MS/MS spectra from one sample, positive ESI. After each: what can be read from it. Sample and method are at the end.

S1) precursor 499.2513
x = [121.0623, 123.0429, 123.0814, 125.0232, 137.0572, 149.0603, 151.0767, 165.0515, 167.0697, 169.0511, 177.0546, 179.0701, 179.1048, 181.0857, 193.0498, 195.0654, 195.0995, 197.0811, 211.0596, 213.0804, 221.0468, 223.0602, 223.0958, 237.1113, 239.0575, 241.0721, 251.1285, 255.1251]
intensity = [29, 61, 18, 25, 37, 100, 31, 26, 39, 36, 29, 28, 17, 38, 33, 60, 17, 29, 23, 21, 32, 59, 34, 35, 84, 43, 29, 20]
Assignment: Tentative formulas, best first: C23H40NaO10+ (score 0.13, explains 100%). It comes off at 6.3 min.

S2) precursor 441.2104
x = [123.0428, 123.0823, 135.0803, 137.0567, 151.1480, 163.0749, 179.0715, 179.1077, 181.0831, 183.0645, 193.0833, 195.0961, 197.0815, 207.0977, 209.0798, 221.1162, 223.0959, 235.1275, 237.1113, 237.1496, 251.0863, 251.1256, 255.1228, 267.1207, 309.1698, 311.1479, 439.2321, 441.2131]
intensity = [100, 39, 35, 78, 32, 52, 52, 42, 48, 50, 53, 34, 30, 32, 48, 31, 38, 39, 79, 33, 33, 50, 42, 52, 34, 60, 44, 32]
annotation = ["", "C8H11O+", "C9H11O+", "", "C11H19+", "", "", "C11H15O2+", "", "", "C9H14NaO3+", "", "", "", "", "", "", "", "", "C14H21O3+", "", "C12H20NaO4+", "", "C12H20NaO5+", "", "", "", "C20H34NaO9+ (precursor)"]
Assignment: Likely formula C20H34O9 ([M+Na]+, ion C20H34NaO9+). This scan alone may not settle the call. Estimated probability 0.81. It comes off at 6.3 min.

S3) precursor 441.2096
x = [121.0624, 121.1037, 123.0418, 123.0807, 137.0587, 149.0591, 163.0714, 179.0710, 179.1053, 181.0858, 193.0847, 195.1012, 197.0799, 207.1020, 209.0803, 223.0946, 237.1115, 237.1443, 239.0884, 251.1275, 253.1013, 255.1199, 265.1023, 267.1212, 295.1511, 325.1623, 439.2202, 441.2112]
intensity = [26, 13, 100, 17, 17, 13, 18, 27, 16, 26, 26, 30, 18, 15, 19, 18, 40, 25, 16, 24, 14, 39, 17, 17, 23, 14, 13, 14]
annotation = ["C6H10NaO+", "", "", "C8H11O+", "", "", "", "", "C9H16NaO2+", "", "C9H14NaO3+", "", "", "", "", "C10H16NaO4+", "", "", "", "", "", "", "", "", "C14H24NaO5+", "C15H26NaO6+", "", "C20H34NaO9+ (precursor)"]
Assignment: Likely formula C20H34O9 ([M+Na]+, ion C20H34NaO9+). This scan alone may not settle the call. Estimated probability 0.81. It comes off at 6.3 min.

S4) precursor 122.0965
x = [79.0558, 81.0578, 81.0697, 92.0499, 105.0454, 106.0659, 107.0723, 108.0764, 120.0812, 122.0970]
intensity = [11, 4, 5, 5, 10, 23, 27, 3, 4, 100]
annotation = ["C6H7+ (loss of C2H5N)", "", "C6H9+ (loss of C2H3N)", "C6H6N+ (loss of C2H6)", "", "C7H8N+ (loss of CH4)", "", "", "", "C8H12N+ (precursor)"]
Assignment: Likely formula C8H11N ([M+H]+, ion C8H12N+). Estimated probability 0.88. It comes off at 6.6 min.
Candidates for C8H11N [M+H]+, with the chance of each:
  21% 2,4,6-Trimethylpyridine, Cc1cc(C)nc(C)c1
  4% 3,5-Xylidine, Cc1cc(C)cc(N)c1
  3% 2,3-Xylidine, Cc1cccc(N)c1C
  3% 2,4-Dimethylaniline, Cc1ccc(N)c(C)c1
  69% not listed

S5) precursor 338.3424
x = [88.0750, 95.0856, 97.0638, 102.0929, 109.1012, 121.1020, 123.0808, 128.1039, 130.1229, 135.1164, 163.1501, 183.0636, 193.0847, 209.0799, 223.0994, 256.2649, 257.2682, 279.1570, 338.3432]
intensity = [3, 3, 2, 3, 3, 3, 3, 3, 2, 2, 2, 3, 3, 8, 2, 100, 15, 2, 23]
annotation = ["", "", "", "", "", "", "", "", "", "", "", "", "", "", "", "C16H34NO+ (loss of C6H10)", "", "", "C22H44NO+ (precursor)"]
Assignment: Likely formula C22H43NO ([M+H]+, ion C22H44NO+). Class: Fatty Acyls. Estimated probability 0.81. It comes off at 6.7 min.
Candidates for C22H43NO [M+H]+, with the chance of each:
  41% N-cyclohexylhexadecanamide, CCCCCCCCCCCCCCCC(=O)NC1CCCCC1
  59% not listed

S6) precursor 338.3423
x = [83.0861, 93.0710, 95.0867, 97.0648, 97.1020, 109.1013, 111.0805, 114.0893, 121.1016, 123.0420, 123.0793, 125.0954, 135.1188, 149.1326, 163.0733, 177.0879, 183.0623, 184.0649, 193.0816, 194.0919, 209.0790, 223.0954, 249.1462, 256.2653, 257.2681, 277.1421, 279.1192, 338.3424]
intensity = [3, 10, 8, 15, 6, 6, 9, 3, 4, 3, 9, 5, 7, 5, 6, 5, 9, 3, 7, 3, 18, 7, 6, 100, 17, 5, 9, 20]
annotation = ["", "C7H9+", "C7H11+", "C6H9O+", "C7H13+", "C8H13+", "C7H11O+", "", "C9H13+", "", "C8H11O+", "C8H13O+", "C10H15+", "C11H17+", "", "", "", "", "", "", "", "", "", "C16H34NO+ (loss of C6H10)", "", "", "", "C22H44NO+ (precursor)"]
Assignment: Likely formula C22H43NO ([M+H]+, ion C22H44NO+). Estimated probability 0.76. It comes off at 6.7 min.

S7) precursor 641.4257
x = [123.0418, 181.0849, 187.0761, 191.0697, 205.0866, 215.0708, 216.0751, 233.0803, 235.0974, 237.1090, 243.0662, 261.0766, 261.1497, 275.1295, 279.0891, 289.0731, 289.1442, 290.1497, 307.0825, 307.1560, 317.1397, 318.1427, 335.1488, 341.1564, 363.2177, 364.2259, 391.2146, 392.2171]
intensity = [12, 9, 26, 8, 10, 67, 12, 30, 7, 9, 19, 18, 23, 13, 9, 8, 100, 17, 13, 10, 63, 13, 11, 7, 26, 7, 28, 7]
annotation = ["", "", "C12H11O2+", "C11H11O3+", "C12H13O3+", "C13H11O3+", "", "C13H13O4+", "C13H15O4+", "", "C14H11O4+", "C14H13O5+", "C16H21O3+", "C16H19O4+", "C14H15O6+", "C15H13O6+", "C17H21O4+", "", "C15H15O7+", "C17H23O5+", "C18H21O5+", "", "C18H23O6+", "C24H21O2+", "C21H31O5+", "", "", ""]
Assignment: Best ion formula, uncertain: C35H61O10+. This ion alone may not settle the call. Estimated probability 0.70. It comes off at 6.8 min.

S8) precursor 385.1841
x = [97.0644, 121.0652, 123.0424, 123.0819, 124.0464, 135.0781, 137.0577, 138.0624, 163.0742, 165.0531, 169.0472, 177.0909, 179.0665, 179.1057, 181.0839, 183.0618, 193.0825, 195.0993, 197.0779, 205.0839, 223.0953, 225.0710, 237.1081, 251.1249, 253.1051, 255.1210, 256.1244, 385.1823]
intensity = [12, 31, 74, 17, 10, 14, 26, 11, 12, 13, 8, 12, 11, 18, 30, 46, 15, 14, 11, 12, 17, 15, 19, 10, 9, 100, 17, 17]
annotation = ["C6H9O+", "C8H9O+", "", "C8H11O+", "", "C7H12NaO+", "", "", "C8H12NaO2+", "C7H10NaO3+", "C6H10NaO4+", "", "", "", "", "C7H12NaO4+", "C9H14NaO3+", "", "", "C10H14NaO3+", "C10H16NaO4+", "", "", "C12H20NaO4+", "C11H18NaO5+", "", "", "C17H30NaO8+ (precursor)"]
Assignment: Best ion formula, uncertain: C17H30NaO8+. Estimated probability 0.60. It comes off at 6.8 min.

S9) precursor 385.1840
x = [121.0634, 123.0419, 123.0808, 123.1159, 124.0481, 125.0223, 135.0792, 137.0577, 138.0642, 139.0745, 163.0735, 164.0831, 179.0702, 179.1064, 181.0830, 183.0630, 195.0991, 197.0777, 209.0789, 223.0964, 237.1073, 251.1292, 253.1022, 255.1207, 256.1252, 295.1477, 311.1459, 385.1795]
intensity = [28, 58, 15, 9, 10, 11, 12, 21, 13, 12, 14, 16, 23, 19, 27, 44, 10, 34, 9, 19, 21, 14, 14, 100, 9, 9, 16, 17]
annotation = ["C6H10NaO+", "", "C8H11O+", "", "", "", "C7H12NaO+", "", "", "", "C8H12NaO2+", "", "", "", "", "C7H12NaO4+", "", "", "", "C10H16NaO4+", "", "C14H19O4+", "", "", "", "", "C14H24NaO6+ (loss of C3H6O2)", ""]
Assignment: Best ion formula, uncertain: C17H30NaO8+. Estimated probability 0.60. It comes off at 6.8 min.

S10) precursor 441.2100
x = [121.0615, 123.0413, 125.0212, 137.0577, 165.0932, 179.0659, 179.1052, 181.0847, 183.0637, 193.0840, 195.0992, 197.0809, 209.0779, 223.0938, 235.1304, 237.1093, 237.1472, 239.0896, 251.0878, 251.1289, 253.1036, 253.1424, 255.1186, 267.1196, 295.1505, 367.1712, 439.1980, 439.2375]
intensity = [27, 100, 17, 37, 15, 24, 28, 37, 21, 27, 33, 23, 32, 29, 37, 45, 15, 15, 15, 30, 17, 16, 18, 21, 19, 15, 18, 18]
annotation = ["C6H10NaO+", "", "C4H6NaO3+", "", "C10H13O2+", "", "C9H16NaO2+", "", "C7H12NaO4+", "C9H14NaO3+", "", "", "", "C10H16NaO4+", "C12H20NaO3+", "", "", "C10H16NaO5+", "C11H16NaO5+", "C14H19O4+", "C11H18NaO5+", "", "", "C12H20NaO5+", "C14H24NaO5+", "C17H28NaO7+ (loss of C3H6O2)", "", ""]
Assignment: Likely formula C20H34O9 ([M+Na]+, ion C20H34NaO9+). This scan alone may not settle the call. Estimated probability 0.81. It comes off at 6.9 min.

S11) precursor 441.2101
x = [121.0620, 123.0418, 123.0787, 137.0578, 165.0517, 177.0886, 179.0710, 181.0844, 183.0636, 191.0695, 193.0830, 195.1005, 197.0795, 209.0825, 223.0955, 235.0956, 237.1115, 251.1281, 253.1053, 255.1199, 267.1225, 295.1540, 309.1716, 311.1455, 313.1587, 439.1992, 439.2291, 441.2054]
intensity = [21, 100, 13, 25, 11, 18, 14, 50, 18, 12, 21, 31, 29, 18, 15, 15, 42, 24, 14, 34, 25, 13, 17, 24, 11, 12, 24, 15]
annotation = ["C6H10NaO+", "", "C6H12NaO+", "", "C7H10NaO3+", "C9H14NaO2+", "", "", "C7H12NaO4+", "", "C9H14NaO3+", "", "", "", "", "", "", "", "C11H18NaO5+", "", "", "", "", "C14H24NaO6+", "", "", "", ""]
Assignment: Likely formula C20H34O9 ([M+Na]+, ion C20H34NaO9+). This scan alone may not settle the call. Estimated probability 0.80. It comes off at 6.9 min.

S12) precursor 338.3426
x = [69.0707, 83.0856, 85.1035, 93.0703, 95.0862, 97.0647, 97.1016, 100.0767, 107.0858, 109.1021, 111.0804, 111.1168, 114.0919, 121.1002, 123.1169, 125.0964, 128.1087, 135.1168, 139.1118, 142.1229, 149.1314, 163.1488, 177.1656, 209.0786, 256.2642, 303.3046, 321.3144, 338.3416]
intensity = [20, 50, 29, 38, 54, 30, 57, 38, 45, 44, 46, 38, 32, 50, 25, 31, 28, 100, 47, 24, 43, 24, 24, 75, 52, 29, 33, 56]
annotation = ["C5H9+", "C6H11+", "", "C7H9+", "C7H11+", "C6H9O+", "C7H13+", "C5H10NO+", "C8H11+", "C8H13+", "C7H11O+", "C8H15+", "C6H12NO+", "C9H13+", "C9H15+", "C8H13O+", "C7H14NO+", "C10H15+", "C9H15O+", "C8H16NO+", "", "C12H19+", "C13H21+", "", "C16H34NO+ (loss of C6H10)", "C22H39+ (loss of H2O + NH3)", "C22H41O+ (loss of NH3)", "C22H44NO+ (precursor)"]
Assignment: Likely formula C22H43NO ([M+H]+, ion C22H44NO+). Class: Fatty Acyls. Estimated probability 0.93. It comes off at 6.9 min.

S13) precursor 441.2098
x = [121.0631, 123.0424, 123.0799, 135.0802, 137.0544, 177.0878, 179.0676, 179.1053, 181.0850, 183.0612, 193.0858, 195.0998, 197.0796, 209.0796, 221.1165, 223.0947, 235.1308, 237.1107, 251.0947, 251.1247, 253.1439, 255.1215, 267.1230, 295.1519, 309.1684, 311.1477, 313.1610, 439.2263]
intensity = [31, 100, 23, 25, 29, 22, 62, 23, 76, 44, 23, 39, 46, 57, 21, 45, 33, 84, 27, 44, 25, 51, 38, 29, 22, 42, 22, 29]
annotation = ["C6H10NaO+", "", "", "C9H11O+", "", "C9H14NaO2+", "", "C9H16NaO2+", "", "", "", "", "", "", "", "C10H16NaO4+", "C12H20NaO3+", "", "", "C12H20NaO4+", "", "", "", "C14H24NaO5+", "C15H26NaO5+", "", "C14H26NaO6+", ""]
Assignment: Likely formula C20H34O9 ([M+Na]+, ion C20H34NaO9+). This scan alone may not settle the call. Estimated probability 0.81. It comes off at 6.9 min.

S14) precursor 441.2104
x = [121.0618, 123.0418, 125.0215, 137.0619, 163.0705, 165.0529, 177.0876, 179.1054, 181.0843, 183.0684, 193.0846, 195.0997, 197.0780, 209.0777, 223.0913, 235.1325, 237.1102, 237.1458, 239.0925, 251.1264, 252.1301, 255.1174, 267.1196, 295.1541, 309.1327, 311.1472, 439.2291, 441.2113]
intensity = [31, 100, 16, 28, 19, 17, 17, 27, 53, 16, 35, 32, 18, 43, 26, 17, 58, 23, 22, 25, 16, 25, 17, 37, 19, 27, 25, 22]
annotation = ["C6H10NaO+", "", "C4H6NaO3+", "", "", "C7H10NaO3+", "C9H14NaO2+", "C9H16NaO2+", "", "", "C9H14NaO3+", "", "", "", "", "", "", "C12H22NaO3+", "C12H15O5+", "", "", "", "C12H20NaO5+", "", "C14H22NaO6+", "", "", "C20H34NaO9+ (precursor)"]
Assignment: Likely formula C20H34O9 ([M+Na]+, ion C20H34NaO9+). This scan alone may not settle the call. Estimated probability 0.81. It comes off at 7.0 min.

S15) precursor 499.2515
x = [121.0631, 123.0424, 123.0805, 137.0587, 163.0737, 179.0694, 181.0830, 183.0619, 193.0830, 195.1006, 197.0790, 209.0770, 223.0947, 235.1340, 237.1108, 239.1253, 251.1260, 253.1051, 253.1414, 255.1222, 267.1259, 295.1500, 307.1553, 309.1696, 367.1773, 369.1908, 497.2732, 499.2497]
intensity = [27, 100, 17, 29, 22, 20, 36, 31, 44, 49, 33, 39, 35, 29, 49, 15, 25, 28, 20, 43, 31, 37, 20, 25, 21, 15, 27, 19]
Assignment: Tentative formulas, best first: C23H40NaO10+ (score 0.09, explains 90%). It comes off at 7.0 min.

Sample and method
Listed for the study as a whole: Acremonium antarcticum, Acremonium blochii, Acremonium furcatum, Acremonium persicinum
Mass spectrometer: impact HD
Preparation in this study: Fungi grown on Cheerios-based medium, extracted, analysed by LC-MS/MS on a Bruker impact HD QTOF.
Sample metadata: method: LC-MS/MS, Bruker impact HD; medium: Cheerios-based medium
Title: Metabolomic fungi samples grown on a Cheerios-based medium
